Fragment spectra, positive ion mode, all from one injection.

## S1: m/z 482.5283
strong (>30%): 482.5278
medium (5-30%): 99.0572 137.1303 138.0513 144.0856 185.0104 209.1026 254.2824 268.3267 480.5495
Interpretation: The ion is C32H68NO+. A better scan would help confirm this. Retention 8.9 min.

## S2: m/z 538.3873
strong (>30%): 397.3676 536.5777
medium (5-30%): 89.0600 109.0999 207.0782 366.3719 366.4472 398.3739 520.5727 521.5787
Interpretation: Best ion formula, uncertain: C27H57NO7P+. Retention 8.9 min.

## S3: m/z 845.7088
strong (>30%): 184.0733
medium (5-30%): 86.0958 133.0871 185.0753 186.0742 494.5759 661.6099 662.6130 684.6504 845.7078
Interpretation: Likely formula C48H94NO7P ([M+NH4]+, ion C48H98N2O7P+). Class: Glycerophospholipids. (p = 0.75). Retention 9.0 min.
Peaks: 845.7078 precursor; 184.0733 C5H15NO4P+; 86.0958 C5H12N+

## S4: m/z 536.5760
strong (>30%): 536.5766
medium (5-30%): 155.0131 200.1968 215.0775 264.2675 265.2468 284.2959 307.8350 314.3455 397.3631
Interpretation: Best ion formula, uncertain: C36H74NO+. Retention 9.2 min.

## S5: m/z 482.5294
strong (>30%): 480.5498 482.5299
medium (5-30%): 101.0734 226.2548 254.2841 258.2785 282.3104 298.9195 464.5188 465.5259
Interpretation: The ion is C32H68NO+. A better scan would help confirm this. Retention 9.3 min.

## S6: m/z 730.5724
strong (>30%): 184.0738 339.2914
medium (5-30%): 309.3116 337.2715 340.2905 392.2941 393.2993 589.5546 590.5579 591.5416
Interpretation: Best ion formula, uncertain: C41H81NO7P+. Class: Glycerophospholipids. (p = 0.77). Retention 9.3 min.
Peaks: 589.5546 C39H73O3+ (loss of C2H8NO4P); 393.2993 C24H41O4+; 339.2914 C24H37N+•; 337.2715 C21H37O3+; 184.0738 C5H15NO4P+

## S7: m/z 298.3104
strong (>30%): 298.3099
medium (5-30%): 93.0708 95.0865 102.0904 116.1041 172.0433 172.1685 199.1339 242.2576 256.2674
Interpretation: Best ion formula, uncertain: C19H40NO+. Retention 9.4 min.

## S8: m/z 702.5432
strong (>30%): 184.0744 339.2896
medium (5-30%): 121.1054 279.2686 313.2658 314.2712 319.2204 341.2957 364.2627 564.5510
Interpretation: Best ion formula, uncertain: C39H77NO7P+. (p = 0.75). Retention 9.5 min.
Peaks: 339.2896 C21H39O3+; 279.2686 C19H35O+; 184.0744 C12H10NO+

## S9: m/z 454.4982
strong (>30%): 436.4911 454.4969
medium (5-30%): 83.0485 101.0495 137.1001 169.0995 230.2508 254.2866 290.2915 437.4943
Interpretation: Best ion formula, uncertain: C30H64NO+. Retention 9.6 min.

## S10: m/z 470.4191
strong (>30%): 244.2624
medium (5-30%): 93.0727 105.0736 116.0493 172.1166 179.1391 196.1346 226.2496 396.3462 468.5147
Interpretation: Best ion formula, uncertain: C28H56NO4+. Retention 9.7 min.

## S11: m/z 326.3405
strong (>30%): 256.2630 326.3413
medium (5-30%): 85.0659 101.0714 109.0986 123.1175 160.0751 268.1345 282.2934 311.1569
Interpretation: The ion is C21H44NO+. A better scan would help confirm this. Retention 9.7 min.

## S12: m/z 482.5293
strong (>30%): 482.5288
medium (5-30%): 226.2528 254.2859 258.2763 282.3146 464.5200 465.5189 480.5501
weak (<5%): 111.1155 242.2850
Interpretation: The ion is C32H68NO+. A better scan would help confirm this. Retention 9.9 min.

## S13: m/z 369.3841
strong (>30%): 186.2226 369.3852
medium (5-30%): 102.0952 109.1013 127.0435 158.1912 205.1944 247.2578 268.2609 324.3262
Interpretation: Best ion formula, uncertain: C23H49N2O+. Retention 10.0 min.

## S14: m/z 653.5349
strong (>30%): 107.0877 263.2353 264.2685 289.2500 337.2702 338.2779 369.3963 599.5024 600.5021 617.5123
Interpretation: Best ion formula, uncertain: C39H73O7+. A better scan would help confirm this. Some main peaks are unassigned, so the spectrum may be mixed. Retention 10.0 min.

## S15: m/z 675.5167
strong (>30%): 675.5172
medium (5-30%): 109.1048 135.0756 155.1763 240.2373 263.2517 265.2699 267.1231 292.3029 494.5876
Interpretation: Best ion formula, uncertain: C39H72NaO7+. This ion alone may not settle the call. Retention 10.0 min.

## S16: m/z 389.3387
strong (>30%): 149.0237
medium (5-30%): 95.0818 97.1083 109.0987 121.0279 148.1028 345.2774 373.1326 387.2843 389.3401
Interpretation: Best ion formula, uncertain: C24H46NaO2+. This ion alone may not settle the call. Some main peaks are unassigned, so the spectrum may be mixed. Retention 10.0 min.

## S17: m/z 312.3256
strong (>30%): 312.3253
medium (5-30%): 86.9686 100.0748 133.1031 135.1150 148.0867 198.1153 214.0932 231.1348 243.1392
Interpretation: Best ion formula, uncertain: C20H42NO+. A better scan would help confirm this. Some main peaks are unassigned, so the spectrum may be mixed. Retention 10.1 min.

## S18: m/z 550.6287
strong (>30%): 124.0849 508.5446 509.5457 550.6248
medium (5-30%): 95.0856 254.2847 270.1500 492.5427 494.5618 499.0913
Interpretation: Best ion formula, uncertain: C38H80N+. Some main peaks are unassigned, so the spectrum may be mixed. Retention 10.1 min.

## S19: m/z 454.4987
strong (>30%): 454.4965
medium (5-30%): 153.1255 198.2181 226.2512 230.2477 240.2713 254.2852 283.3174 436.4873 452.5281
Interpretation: Best ion formula, uncertain: C30H64NO+. Retention 10.2 min.

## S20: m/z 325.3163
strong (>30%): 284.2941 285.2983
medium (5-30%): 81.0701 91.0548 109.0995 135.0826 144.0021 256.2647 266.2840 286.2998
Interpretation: By mass alone: 91.0548 C7H7+, 81.0701 C6H9+. Retention 10.2 min.

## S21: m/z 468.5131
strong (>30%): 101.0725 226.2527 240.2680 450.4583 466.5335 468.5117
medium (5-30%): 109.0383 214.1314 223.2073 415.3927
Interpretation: Best ion formula, uncertain: C31H66NO+. A better scan would help confirm this. Some main peaks are unassigned, so the spectrum may be mixed. Retention 10.2 min.

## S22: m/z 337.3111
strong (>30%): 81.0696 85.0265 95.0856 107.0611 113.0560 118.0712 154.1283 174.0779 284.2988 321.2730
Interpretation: Best ion formula, uncertain: C22H41O2+. A better scan would help confirm this. Some main peaks are unassigned, so the spectrum may be mixed. Retention 10.3 min.

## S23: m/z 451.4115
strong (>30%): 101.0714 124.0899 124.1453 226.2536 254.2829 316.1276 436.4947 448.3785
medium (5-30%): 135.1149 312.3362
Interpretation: By mass alone: 101.0714 C4H9N2O+. Retention 10.5 min.

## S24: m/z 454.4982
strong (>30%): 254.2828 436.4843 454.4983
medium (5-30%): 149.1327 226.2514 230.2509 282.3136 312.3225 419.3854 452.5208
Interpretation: Best ion formula, uncertain: C30H64NO+. Retention 10.7 min.

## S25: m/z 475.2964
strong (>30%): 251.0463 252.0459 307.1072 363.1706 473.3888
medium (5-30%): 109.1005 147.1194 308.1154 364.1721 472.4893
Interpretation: Best ion formula, uncertain: C28H44O4P+. (p = 0.83). Retention 10.8 min.
Ranked candidates for C28H43O4P [M+H]+: CC(C)(C)CC(C)(C)c1ccc(OP(=O)(O)Oc2ccc(C(C)(C)CC(C)(C)C)cc2)cc1 38%; bis(4-tert-butylphenyl) 2-ethylhexyl phosphate, CCCCC(CC)COP(=O)(Oc1ccc(C(C)(C)C)cc1)Oc1ccc(C(C)(C)C)cc1 13%; bis(2,4-ditert-butylphenyl) hydrogen phosphate, CC(C)(C)c1ccc(OP(=O)(O)Oc2ccc(C(C)(C)C)cc2C(C)(C)C)c(C(C)(C)C)c1 5%; other 44%
Peaks: 363.1706 C20H28O4P+ (loss of C8H16); 308.1154 C16H21O4P+•; 307.1072 C16H20O4P+ (loss of C12H24); 251.0463 C12H12O4P+; 109.1005 C8H13+

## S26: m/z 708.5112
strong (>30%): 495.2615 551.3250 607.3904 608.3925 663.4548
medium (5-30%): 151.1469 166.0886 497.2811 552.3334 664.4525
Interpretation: Neutral losses: C2H7N to 663.4548. Retention 10.9 min.

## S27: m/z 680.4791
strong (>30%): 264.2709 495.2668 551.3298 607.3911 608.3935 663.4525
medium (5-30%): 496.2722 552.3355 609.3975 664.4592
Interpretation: [M+NH4]+ of C42H63O4P, probably Tris(2,4-di-tert-butylphenyl)phosphate, CC(C)(C)c1ccc(OP(=O)(Oc2ccc(C(C)(C)C)cc2C(C)(C)C)Oc2ccc(C(C)(C)C)cc2C(C)(C)C)c(C(C)(C)C)c1. Class: Organic phosphoric acids and derivatives. (p = 0.78). Retention 10.9 min.
Ranked candidates for C42H63O4P [M+NH4]+: Tris(2,4-di-tert-butylphenyl)phosphate, CC(C)(C)c1ccc(OP(=O)(Oc2ccc(C(C)(C)C)cc2C(C)(C)C)Oc2ccc(C(C)(C)C)cc2C(C)(C)C)c(C(C)(C)C)c1 78%; other 22%
Peaks: 664.4592 C42H65O4P+•; 663.4525 C42H64O4P+ (loss of NH3); 607.3911 C38H56O4P+ (loss of C4H11N); 551.3298 C34H48O4P+ (loss of C8H19N); 495.2668 C30H40O4P+ (loss of C12H27N)

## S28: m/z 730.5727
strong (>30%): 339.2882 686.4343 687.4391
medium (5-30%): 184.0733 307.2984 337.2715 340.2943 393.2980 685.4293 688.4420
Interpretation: Best ion formula, uncertain: C41H81NO7P+. Retention 10.9 min.

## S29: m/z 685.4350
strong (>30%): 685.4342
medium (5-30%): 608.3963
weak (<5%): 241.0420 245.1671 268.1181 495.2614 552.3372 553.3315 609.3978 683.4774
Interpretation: The ion is C42H63NaO4P+. This ion alone may not settle the call. Retention 10.9 min.

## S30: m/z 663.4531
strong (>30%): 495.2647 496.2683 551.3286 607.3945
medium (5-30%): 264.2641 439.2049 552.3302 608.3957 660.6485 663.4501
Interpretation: [M+H]+ of C42H63O4P, probably Tris(2,4-di-tert-butylphenyl)phosphate, CC(C)(C)c1ccc(OP(=O)(Oc2ccc(C(C)(C)C)cc2C(C)(C)C)Oc2ccc(C(C)(C)C)cc2C(C)(C)C)c(C(C)(C)C)c1. Class: Organic phosphoric acids and derivatives. (p = 0.78). Retention 10.9 min.
Ranked candidates for C42H63O4P [M+H]+: Tris(2,4-di-tert-butylphenyl)phosphate, CC(C)(C)c1ccc(OP(=O)(Oc2ccc(C(C)(C)C)cc2C(C)(C)C)Oc2ccc(C(C)(C)C)cc2C(C)(C)C)c(C(C)(C)C)c1 78%; other 22%
Peaks: 663.4501 precursor; 608.3957 C38H57O4P+•; 551.3286 C34H48O4P+ (loss of C8H16); 495.2647 C30H40O4P+ (loss of C12H24); 439.2049 C26H32O4P+

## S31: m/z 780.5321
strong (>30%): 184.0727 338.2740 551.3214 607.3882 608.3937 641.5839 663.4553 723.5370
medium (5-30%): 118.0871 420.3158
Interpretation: By mass alone: 118.0871 C5H12NO2+. Retention 11.0 min.

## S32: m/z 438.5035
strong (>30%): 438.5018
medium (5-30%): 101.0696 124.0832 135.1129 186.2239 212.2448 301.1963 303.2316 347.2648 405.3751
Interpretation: Best ion formula, uncertain: C30H64N+. A better scan would help confirm this. Retention 11.1 min.

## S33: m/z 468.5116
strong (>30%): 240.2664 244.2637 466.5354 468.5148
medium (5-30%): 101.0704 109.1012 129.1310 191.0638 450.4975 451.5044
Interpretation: Best ion formula, uncertain: C31H66NO+. A better scan would help confirm this. Some main peaks are unassigned, so the spectrum may be mixed. Retention 11.2 min.

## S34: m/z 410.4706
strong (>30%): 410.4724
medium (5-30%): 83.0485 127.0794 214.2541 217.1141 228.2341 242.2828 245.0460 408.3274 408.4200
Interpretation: Best ion formula, uncertain: C28H60N+. A better scan would help confirm this. Some main peaks are unassigned, so the spectrum may be mixed. Retention 11.3 min.

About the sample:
Species named by the depositors: Pseudomonas aeruginosa group
Instrument: maXis
This injection: health: cystic fibrosis; setting: pH 5.5; material: sputum culture in artificial CF medium
Project: WinCF pH Experiments
Keywords: cystic fibrosis
